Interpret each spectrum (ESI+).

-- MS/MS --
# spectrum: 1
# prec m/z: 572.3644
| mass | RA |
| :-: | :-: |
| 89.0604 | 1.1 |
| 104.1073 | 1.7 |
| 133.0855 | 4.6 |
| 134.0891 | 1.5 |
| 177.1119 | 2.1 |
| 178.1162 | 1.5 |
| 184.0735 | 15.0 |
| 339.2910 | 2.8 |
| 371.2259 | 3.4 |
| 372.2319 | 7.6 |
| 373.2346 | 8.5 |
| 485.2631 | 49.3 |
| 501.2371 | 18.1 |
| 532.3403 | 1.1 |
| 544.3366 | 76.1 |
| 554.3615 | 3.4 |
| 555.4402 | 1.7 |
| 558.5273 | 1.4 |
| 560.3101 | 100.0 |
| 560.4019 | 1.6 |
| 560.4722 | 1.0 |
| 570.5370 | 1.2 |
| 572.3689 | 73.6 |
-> Composition C30H55NO7P+; not identified further. It comes off at 1.9 min.
Fragment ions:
- 572.3689 = C30H55NO7P+ precursor
- 544.3366 = C28H51NO7P+ (loss of C2H4)
- 485.2631 = C25H42O7P+ (loss of C5H13N)
- 373.2346 = C16H38O7P+
- 372.2319 = C19H35NO4P+
- 184.0735 = C5H15NO4P+

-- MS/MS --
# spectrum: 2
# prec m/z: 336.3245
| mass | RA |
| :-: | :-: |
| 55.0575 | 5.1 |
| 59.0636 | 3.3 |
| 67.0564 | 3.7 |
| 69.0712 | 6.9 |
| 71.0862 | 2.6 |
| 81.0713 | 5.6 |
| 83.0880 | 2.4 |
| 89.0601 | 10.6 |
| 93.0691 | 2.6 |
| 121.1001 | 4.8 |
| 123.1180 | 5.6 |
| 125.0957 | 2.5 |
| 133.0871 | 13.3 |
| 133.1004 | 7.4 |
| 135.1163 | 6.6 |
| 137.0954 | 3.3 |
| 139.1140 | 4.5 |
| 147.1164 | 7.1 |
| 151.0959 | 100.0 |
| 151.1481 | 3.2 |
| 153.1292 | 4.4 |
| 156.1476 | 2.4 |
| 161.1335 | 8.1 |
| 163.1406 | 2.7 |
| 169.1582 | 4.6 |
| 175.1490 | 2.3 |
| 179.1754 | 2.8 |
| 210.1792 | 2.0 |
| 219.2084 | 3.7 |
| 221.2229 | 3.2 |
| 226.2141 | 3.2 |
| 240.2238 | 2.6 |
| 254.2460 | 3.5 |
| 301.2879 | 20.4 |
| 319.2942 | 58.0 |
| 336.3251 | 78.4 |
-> Ion formula probably C22H42NO+. It comes off at 2.0 min.

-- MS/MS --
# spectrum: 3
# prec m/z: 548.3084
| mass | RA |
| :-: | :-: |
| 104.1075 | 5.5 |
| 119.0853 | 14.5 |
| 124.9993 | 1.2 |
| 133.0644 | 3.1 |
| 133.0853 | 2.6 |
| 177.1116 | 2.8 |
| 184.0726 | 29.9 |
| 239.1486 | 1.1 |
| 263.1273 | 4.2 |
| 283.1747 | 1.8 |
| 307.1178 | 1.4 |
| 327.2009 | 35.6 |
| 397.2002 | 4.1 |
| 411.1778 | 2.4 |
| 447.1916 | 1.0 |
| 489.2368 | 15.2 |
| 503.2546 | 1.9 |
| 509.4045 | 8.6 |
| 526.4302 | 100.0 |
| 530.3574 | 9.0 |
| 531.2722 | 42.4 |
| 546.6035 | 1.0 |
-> Precursor loses C3H9N to 489.2368. Fragments with one fitting formula: 119.0853 C9H11+, 104.1075 C5H14NO+. It comes off at 2.0 min.

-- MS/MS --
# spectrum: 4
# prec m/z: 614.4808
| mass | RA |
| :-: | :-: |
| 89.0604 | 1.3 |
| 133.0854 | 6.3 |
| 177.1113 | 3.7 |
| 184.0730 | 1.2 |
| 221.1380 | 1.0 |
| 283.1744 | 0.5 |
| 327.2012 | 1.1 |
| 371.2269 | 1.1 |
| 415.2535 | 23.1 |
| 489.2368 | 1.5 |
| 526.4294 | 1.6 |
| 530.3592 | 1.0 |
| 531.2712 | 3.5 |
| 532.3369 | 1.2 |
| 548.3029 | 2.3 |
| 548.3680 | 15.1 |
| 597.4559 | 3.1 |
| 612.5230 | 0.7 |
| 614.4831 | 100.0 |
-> Ion formula probably C31H68NO10+. It comes off at 2.0 min.
Candidates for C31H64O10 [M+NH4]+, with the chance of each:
- CCCCCCCCCCCCCOCCOCCOCCOCCOCCOCCOCCOCCOCCO 0.14
- CC(C)CCCCCCCCCCOCCOCCOCCOCCOCCOCCOCCOCCOCCO 0.05
- other 0.81
Fragment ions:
- 614.4831 = C31H68NO10+ precursor
- 597.4559 = C31H65O10+ (loss of NH3)
- 415.2535 = C18H39O10+
- 371.2269 = C16H35O9+
- 327.2012 = C14H31O8+
- 221.1380 = C10H21O5+
- 177.1113 = C8H17O4+
- 133.0854 = C6H13O3+
- 89.0604 = C4H9O2+

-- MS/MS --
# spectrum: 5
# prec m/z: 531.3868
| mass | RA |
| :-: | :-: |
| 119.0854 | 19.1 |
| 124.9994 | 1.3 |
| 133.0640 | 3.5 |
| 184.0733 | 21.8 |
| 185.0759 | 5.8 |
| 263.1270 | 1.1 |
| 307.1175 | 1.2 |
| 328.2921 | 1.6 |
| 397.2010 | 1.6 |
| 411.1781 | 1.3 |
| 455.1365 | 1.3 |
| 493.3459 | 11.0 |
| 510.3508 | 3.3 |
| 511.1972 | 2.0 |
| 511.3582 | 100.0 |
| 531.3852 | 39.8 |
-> Ion formula probably C27H56NaO8+. Another ion of the same compound would help confirm this. It comes off at 2.1 min.

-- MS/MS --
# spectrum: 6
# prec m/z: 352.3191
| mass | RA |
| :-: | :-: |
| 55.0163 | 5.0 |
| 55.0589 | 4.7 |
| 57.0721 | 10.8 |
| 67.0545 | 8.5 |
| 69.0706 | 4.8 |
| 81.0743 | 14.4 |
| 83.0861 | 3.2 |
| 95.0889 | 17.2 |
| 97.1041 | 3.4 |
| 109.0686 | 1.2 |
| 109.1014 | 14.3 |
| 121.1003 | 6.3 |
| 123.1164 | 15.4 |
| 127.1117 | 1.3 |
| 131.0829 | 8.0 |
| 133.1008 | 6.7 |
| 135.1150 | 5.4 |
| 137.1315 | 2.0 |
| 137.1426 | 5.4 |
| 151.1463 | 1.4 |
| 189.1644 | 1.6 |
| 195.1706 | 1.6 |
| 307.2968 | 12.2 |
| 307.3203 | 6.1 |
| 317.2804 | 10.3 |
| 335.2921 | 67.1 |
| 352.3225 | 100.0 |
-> Likely formula C22H38O2 ([M+NH4]+, ion C22H42NO2+). It comes off at 2.1 min.
Fragment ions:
- 352.3225 = C22H42NO2+ precursor
- 335.2921 = C22H39O2+ (loss of NH3)
- 307.2968 = C21H39O+ (loss of CH3NO)
- 133.1008 = C10H13+
- 123.1164 = C9H15+
- 121.1003 = C9H13+
- 109.1014 = C8H13+
- 83.0861 = C6H11+
- 69.0706 = C5H9+
- 67.0545 = C5H7+

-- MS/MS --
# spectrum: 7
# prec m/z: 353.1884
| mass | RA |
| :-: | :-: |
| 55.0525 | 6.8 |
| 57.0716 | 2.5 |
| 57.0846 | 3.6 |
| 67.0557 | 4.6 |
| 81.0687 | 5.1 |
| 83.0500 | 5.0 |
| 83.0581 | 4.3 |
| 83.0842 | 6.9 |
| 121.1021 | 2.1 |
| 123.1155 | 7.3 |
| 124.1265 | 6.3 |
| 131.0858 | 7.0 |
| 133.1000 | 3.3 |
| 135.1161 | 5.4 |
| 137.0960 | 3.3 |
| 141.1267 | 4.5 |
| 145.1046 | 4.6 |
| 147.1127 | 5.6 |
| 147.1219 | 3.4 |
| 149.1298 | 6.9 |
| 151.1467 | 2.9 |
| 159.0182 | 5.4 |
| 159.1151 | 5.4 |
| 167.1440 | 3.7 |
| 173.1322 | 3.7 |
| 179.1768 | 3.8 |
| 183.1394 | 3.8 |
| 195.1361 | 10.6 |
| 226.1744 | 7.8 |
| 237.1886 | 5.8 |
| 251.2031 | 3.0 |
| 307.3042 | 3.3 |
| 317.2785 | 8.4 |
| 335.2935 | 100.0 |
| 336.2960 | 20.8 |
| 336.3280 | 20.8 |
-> Fragments with one fitting formula: 131.0858 C10H11+, 83.0842 C6H11+. It comes off at 2.1 min.

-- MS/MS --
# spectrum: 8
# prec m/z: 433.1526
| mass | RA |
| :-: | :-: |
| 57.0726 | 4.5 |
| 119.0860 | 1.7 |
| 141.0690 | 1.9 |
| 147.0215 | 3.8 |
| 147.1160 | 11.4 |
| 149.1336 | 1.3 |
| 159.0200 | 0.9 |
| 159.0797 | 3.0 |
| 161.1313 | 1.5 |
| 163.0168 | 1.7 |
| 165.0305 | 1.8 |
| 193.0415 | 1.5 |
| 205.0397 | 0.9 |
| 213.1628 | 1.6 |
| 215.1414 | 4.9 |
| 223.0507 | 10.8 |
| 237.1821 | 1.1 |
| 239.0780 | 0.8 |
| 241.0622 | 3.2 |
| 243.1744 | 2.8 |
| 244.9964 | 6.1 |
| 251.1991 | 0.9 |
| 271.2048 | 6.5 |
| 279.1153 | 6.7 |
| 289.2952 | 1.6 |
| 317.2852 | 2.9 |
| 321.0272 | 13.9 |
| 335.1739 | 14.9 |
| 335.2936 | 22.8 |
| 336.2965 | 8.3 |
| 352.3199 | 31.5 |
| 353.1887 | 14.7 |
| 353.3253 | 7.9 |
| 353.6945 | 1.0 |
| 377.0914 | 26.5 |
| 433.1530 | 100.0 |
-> Precursor loses C4H8 to 377.0914, HPO3 to 353.1887. Fragments with one fitting formula: 119.0860 C9H11+. It comes off at 2.1 min.

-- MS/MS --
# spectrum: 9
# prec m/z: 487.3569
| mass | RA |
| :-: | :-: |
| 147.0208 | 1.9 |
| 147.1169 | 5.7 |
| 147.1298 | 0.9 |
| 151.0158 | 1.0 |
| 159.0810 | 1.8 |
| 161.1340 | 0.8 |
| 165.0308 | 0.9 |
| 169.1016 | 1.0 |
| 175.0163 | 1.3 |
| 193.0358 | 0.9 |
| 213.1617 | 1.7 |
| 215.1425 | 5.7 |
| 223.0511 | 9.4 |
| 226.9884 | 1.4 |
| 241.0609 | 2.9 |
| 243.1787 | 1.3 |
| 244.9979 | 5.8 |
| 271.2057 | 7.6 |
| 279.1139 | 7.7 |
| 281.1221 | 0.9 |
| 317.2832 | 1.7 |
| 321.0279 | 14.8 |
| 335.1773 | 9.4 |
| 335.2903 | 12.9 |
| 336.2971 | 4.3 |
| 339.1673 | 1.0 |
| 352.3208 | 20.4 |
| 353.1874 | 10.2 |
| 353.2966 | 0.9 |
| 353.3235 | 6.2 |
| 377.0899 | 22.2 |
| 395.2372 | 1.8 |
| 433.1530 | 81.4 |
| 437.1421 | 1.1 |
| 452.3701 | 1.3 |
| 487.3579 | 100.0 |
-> Composition C25H52NaO7+; not identified further. Another ion of the same compound would help confirm this. It comes off at 2.1 min.

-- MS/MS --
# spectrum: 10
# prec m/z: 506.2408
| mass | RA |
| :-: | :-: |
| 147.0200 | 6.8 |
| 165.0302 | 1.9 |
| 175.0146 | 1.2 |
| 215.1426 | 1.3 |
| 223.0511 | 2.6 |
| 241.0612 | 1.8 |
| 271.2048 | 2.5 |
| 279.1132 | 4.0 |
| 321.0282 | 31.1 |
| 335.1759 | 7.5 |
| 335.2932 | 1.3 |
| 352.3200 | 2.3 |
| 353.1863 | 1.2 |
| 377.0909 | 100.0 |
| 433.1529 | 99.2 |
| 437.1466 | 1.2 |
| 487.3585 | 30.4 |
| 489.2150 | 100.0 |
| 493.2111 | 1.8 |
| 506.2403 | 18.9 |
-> Likely formula C23H38O7P2 ([M+NH4]+, ion C23H42NO7P2+). It comes off at 2.1 min.
Candidates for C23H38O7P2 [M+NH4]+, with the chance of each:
- CC(C)(C)c1cc(C(C)(C)C)c(OP2OCC3(CO2)COP(=O)(O)OC3)c(C(C)(C)C)c1 (in silico) 0.18
- other 0.82
Fragment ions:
- 506.2403 = C23H42NO7P2+ precursor
- 489.2150 = C23H39O7P2+ (loss of NH3)
- 433.1529 = C19H31O7P2+ (loss of C4H11N)
- 377.0909 = C15H23O7P2+
- 321.0282 = C11H15O7P2+
- 147.0200 = C5H8O3P+

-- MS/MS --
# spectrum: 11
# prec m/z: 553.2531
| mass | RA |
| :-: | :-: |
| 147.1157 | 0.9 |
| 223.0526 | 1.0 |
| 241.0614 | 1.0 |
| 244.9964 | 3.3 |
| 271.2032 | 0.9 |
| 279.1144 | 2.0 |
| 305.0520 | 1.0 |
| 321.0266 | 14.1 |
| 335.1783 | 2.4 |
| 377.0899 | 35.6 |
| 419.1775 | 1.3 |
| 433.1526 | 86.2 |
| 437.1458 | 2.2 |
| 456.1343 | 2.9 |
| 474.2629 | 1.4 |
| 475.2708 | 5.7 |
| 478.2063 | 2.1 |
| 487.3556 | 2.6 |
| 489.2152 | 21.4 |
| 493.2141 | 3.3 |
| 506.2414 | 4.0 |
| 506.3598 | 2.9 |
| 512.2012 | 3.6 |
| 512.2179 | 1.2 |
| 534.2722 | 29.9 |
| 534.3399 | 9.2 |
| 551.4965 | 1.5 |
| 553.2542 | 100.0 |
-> Ion formula probably C33H38NaO6+. Another ion of the same compound would help confirm this. Some main peaks are unassigned, so the spectrum may be mixed. It comes off at 2.1 min.

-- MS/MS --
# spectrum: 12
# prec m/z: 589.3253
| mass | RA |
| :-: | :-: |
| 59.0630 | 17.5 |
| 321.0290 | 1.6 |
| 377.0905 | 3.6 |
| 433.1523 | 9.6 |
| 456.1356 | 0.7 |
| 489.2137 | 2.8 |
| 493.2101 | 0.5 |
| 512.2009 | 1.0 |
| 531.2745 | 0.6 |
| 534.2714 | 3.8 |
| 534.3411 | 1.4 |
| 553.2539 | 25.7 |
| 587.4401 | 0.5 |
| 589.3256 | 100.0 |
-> Ion formula probably C35H45N2O6+. Another ion of the same compound would help confirm this. It comes off at 2.1 min.

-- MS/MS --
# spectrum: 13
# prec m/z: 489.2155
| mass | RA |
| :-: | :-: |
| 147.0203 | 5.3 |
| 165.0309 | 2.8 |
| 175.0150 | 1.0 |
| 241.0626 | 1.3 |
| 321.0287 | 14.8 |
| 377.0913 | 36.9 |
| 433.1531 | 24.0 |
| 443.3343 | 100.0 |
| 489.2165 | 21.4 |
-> Ion formula probably C23H39O7P2+. Another ion of the same compound would help confirm this. Some main peaks are unassigned, so the spectrum may be mixed. It comes off at 2.2 min.

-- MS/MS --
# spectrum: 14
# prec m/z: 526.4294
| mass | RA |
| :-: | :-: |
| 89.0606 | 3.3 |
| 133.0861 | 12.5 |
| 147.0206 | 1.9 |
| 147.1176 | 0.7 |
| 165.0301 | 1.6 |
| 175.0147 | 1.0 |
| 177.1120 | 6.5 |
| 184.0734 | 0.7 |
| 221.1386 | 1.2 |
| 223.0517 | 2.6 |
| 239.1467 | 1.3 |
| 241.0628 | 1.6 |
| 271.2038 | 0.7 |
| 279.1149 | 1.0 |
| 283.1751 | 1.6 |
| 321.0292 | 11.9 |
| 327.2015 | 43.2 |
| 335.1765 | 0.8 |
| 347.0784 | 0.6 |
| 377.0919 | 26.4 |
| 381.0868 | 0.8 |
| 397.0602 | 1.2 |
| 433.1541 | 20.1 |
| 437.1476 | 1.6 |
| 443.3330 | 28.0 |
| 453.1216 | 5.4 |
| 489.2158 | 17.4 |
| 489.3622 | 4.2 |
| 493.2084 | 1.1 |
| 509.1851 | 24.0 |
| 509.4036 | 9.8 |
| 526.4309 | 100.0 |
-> Likely formula C27H56O8 ([M+NH4]+, ion C27H60NO8+). It comes off at 2.2 min.

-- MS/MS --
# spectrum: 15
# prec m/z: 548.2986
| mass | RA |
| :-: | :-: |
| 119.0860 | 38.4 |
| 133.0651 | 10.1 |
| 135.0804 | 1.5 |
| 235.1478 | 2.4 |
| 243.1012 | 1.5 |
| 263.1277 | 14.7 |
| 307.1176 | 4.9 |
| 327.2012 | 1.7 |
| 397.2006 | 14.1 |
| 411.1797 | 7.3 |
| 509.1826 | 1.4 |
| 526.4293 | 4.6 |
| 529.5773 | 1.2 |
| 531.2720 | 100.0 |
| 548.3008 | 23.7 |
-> Likely formula C33H38O6 ([M+NH4]+, ion C33H42NO6+). It comes off at 2.2 min.
Fragment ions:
- 548.3008 = C33H42NO6+ precursor
- 531.2720 = C33H39O6+ (loss of NH3)
- 411.1797 = C24H27O6+
- 397.2006 = C24H29O5+
- 307.1176 = C16H19O6+
- 263.1277 = C15H19O4+
- 133.0651 = C9H9O+
- 119.0860 = C9H11+

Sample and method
Run type: pooled QC
Study: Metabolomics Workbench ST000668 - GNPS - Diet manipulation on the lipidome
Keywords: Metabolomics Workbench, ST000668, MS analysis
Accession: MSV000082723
